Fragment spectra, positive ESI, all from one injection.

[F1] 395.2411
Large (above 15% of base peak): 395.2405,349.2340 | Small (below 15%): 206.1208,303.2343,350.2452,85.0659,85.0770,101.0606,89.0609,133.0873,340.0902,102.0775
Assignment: Ion formula probably C20H36NaO6+. tR 419 s.
Assigned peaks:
395.2405 C20H36NaO6+ (precursor)
349.2340 C19H34NaO4+ (loss of CH2O2)
101.0606 C5H9O2+

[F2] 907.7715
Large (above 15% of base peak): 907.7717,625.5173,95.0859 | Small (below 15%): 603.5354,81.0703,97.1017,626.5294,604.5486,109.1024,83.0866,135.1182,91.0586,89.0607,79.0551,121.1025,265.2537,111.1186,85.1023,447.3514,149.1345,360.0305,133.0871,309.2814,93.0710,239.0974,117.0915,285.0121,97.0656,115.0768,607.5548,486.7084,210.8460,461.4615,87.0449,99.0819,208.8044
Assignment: Ion formula probably C57H104NaO6+. Class: Glycerolipids. tR 419 s.
Assigned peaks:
907.7717 C57H104NaO6+ (precursor)
626.5294 C41H70O4+•
265.2537 C18H33O+
117.0915 C6H13O2+
97.1017 C7H13+
97.0656 C6H9O+
95.0859 C7H11+
87.0449 C4H7O2+
81.0703 C6H9+
79.0551 C6H7+

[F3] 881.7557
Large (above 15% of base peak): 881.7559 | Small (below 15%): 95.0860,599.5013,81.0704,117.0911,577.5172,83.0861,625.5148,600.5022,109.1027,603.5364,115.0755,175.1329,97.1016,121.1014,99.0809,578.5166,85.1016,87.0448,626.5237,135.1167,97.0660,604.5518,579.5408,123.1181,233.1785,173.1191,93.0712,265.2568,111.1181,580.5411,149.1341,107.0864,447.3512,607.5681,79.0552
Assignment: C55H102NaO6+; most likely C55H102O6 as [M+Na]+. No structure assigned. Class: Glycerolipids. A better scan would help confirm this. tR 418 s.
Assigned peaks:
881.7559 C55H102NaO6+ (precursor)
626.5237 C39H71NaO4+•
625.5148 C39H70NaO4+
607.5681 C39H75O4+
603.5364 C39H71O4+
175.1329 C9H19O3+
135.1167 C10H15+
121.1014 C9H13+
117.0911 C6H13O2+
115.0755 C6H11O2+
107.0864 C8H11+
99.0809 C6H11O+
97.1016 C7H13+
95.0860 C7H11+
87.0448 C4H7O2+
85.1016 C6H13+
83.0861 C6H11+
81.0704 C6H9+
79.0552 C6H7+

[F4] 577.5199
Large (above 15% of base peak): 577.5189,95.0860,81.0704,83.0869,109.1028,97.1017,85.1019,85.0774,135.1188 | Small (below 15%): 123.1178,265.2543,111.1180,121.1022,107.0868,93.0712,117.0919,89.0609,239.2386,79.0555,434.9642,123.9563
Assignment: Fragments with one fitting formula: 97.1017 C7H13+, 95.0860 C7H11+, 85.1019 C6H13+, 81.0704 C6H9+. tR 422 s.

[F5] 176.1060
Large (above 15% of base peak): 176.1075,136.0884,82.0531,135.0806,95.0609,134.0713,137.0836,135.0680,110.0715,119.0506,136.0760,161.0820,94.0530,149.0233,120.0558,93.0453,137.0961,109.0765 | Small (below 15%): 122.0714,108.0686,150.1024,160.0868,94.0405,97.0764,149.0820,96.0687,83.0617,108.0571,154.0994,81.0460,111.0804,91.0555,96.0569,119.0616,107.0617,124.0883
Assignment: Ion formula probably C11H14NO+. A better scan would help confirm this. tR 421 s.

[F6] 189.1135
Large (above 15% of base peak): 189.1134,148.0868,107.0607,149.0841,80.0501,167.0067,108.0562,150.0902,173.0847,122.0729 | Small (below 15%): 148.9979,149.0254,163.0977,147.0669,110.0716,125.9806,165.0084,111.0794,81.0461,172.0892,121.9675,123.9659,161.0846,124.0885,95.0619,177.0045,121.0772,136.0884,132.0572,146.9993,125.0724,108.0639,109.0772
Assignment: Ion formula probably C10H13N4+. tR 424 s.
Assigned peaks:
189.1134 C10H13N4+ (precursor)
163.0977 C8H11N4+ (loss of C2H2)
148.0868 C8H10N3+ (loss of C2H3N)
147.0669 C7H7N4+ (loss of C3H6)
110.0716 C5H8N3+ (loss of C5H5N)
108.0562 C5H6N3+ (loss of C5H7N)
107.0607 C6H7N2+ (loss of C4H6N2)
80.0501 C5H6N+

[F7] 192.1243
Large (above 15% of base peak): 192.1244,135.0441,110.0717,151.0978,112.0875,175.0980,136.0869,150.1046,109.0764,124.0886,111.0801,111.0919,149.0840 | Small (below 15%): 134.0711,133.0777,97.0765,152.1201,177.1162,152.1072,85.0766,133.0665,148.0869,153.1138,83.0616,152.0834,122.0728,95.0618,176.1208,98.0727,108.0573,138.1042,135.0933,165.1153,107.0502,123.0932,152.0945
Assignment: Ion formula C9H14N5+; adduct and structure open. tR 425 s.
Assigned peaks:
192.1244 C9H14N5+ (precursor)
175.0980 C9H11N4+ (loss of NH3)
153.1138 C7H13N4+ (loss of C2HN)
151.0978 C7H11N4+ (loss of C2H3N)
148.0869 C8H10N3+ (loss of CH4N2)
136.0869 C7H10N3+ (loss of C2H4N2)
134.0711 C7H8N3+ (loss of C2H6N2)
112.0875 C5H10N3+ (loss of C4H4N2)
111.0919 C6H11N2+ (loss of C3H3N3)
110.0717 C5H8N3+ (loss of C4H6N2)
109.0764 C6H9N2+ (loss of C3H5N3)
97.0765 C5H9N2+ (loss of C4H5N3)
85.0766 C4H9N2+

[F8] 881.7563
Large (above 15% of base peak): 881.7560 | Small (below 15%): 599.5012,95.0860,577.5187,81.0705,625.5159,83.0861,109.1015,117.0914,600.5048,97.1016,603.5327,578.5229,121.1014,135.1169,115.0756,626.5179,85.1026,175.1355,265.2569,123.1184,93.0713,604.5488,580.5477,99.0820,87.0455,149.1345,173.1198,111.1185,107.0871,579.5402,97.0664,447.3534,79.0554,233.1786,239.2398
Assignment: C55H102NaO6+; most likely C55H102O6 as [M+Na]+. No structure assigned. Class: Glycerolipids. A better scan would help confirm this. tR 424 s.
Assigned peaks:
881.7560 C55H102NaO6+ (precursor)
625.5159 C39H70NaO4+
135.1169 C10H15+
121.1014 C9H13+
117.0914 C6H13O2+
115.0756 C6H11O2+
109.1015 C8H13+
97.1016 C7H13+
95.0860 C7H11+
83.0861 C6H11+
81.0705 C6H9+

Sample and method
Organism or sample type: Homo sapiens
Instrument: Q Exactive
Preparation in this study: Skin swabs extracted and analysed by untargeted LC-MS/MS on a Q Exactive.
Sample metadata: material: skin swab
Data set: MS Person Group 2
